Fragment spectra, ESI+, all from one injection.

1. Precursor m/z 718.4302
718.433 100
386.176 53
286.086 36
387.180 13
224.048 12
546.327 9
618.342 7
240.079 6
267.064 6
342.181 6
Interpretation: Candidate ion formulas, none certain: C36H65NO11P+ (score 0.14, explains 100%). RT = 1289 s

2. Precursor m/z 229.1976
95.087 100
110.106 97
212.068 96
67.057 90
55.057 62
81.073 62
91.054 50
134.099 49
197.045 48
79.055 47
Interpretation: Small ions: 79.055 C6H7+. RT = 1294 s

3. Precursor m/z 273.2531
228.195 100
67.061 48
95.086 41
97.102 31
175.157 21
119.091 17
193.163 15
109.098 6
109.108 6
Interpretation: Mass differences fit C2H7N to 228.195. Small ions: 97.102 C7H13+. RT = 1297 s

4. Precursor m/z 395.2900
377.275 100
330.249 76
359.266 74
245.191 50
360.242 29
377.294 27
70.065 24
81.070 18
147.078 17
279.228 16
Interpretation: Ion formula probably C22H39N2O4+. The call may need more than this one scan. RT = 1297 s

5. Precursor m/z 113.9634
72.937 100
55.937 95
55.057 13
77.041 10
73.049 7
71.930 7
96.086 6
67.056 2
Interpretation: Likely inorganic or metal-containing ion. RT = 1299 s

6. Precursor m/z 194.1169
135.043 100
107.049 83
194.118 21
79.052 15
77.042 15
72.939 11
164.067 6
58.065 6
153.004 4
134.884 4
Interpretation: Ion formula probably C11H16NO2+. The call may need more than this one scan. RT = 1299 s.
Annotated peaks: 194.118 C11H16NO2+ (precursor); 135.043 C8H7O2+; 107.049 C7H7O+; 58.065 C3H8N+

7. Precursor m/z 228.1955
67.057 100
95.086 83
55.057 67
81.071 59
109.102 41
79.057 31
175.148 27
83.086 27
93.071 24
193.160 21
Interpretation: Composition C13H26NO2+; not identified further. RT = 1300 s.
Annotated peaks: 193.160 C13H21O+; 175.148 C13H19+; 109.102 C8H13+; 95.086 C7H11+; 93.071 C7H9+; 83.086 C6H11+; 81.071 C6H9+

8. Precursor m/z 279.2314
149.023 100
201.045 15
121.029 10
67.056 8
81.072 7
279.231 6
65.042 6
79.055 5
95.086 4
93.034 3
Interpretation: Composition C18H31O2+; not identified further. May be an in-source fragment. Much of the strong signal is not assigned to this ion. RT = 1300 s

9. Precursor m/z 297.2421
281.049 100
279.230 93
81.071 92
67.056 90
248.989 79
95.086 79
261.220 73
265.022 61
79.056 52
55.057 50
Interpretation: Composition C18H33O3+; not identified further. RT = 1300 s

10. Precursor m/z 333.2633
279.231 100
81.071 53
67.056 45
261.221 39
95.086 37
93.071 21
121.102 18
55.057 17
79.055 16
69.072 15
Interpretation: Ion formula probably C18H37O5+. Another ion of the same compound would help confirm this. RT = 1300 s.
Annotated peaks: 279.231 C18H31O2+; 261.221 C18H29O+; 121.102 C9H13+; 95.086 C7H11+; 93.071 C7H9+; 79.055 C6H7+

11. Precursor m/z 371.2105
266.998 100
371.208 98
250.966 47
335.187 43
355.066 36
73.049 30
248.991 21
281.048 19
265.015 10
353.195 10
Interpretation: Likely siloxane background ion. RT = 1300 s

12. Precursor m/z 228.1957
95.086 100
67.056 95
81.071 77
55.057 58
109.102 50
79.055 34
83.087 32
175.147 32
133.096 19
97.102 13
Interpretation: Ion formula probably C13H26NO2+. The call may need more than this one scan. RT = 1302 s.
Annotated peaks: 109.102 C8H13+; 97.102 C7H13+; 95.086 C7H11+; 81.071 C6H9+; 79.055 C6H7+

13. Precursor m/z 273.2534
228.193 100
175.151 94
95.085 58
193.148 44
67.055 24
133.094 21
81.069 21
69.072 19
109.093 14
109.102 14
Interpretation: Small ions: 95.085 C7H11+, 67.055 C5H7+. RT = 1302 s

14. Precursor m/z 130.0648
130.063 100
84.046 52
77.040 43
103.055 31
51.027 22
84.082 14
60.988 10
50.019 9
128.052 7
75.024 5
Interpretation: Mass differences fit HCN to 103.055. Small ions: 103.055 C8H7+. RT = 1303 s

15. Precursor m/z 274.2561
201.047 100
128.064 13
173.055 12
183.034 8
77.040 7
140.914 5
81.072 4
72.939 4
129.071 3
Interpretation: Small ions: 77.040 C6H5+. RT = 1303 s

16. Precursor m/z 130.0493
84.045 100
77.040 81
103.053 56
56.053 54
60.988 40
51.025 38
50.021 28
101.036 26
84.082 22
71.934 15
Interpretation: Composition C5H8NO3+; not identified further. RT = 1304 s

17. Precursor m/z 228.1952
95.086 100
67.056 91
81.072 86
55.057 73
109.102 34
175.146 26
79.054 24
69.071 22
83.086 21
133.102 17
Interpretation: Ion formula probably C13H26NO2+. The call may need more than this one scan. Much of the strong signal is not assigned to this ion. RT = 1304 s

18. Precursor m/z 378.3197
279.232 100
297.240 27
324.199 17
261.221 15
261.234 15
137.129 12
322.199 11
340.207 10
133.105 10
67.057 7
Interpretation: Candidate ion formulas, none certain: C20H44NO5+ (score 0.08, explains 28%). RT = 1305 s

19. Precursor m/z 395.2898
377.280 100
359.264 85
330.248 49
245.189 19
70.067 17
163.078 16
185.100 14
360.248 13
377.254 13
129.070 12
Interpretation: Mass differences fit H2O to 377.280. Small ions: 129.070 C10H9+. RT = 1305 s

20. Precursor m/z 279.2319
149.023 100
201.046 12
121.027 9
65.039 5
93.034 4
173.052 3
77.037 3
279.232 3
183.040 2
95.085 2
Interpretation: Ion formula probably C18H31O2+. Another ion of the same compound would help confirm this. Much of the strong signal is not assigned to this ion. RT = 1316 s

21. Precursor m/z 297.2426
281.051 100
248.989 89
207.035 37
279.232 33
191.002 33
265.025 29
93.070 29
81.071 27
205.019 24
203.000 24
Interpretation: Ion formula probably C18H33O3+. Much of the strong signal is not assigned to this ion. RT = 1316 s

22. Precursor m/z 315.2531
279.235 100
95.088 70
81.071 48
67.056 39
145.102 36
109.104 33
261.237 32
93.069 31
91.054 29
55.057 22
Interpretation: C18H35O4+; most likely C18H34O4 as [M+H]+. No structure assigned. RT = 1316 s

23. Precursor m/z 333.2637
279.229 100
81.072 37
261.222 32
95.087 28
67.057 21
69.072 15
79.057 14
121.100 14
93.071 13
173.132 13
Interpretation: Ion formula probably C18H37O5+. A better scan would help confirm this. RT = 1316 s

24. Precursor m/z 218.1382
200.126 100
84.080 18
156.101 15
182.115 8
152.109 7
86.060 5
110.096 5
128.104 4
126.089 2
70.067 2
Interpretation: Ion formula probably C10H20NO4+. Another ion of the same compound would help confirm this. RT = 1318 s

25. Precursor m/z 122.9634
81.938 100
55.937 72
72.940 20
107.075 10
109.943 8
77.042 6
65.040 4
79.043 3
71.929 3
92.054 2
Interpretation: Likely inorganic or metal-containing ion. RT = 1320 s

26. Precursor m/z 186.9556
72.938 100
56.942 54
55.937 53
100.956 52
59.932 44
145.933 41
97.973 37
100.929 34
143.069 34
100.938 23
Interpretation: Likely inorganic or metal-containing ion. RT = 1321 s

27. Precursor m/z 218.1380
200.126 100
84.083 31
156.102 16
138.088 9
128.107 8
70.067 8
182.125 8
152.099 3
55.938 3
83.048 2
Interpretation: Ion formula probably C10H20NO4+. Another ion of the same compound would help confirm this. RT = 1321 s

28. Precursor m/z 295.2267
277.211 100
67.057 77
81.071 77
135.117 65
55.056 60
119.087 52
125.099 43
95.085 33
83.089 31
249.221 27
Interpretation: Composition C18H31O3+; not identified further. Much of the strong signal is not assigned to this ion. RT = 1322 s

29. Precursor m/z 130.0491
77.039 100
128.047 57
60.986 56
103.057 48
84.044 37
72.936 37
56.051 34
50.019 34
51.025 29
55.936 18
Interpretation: Composition C5H8NO3+; not identified further. Much of the strong signal is not assigned to this ion. RT = 1324 s

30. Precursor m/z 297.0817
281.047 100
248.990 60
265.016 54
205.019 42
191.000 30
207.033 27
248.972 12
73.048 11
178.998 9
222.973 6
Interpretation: Likely siloxane background ion. RT = 1324 s

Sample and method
Source given for the study: vinegar
Instrument: Agilent 5977B,  TripleTOF5600
Material: commercial vinegar
Dataset: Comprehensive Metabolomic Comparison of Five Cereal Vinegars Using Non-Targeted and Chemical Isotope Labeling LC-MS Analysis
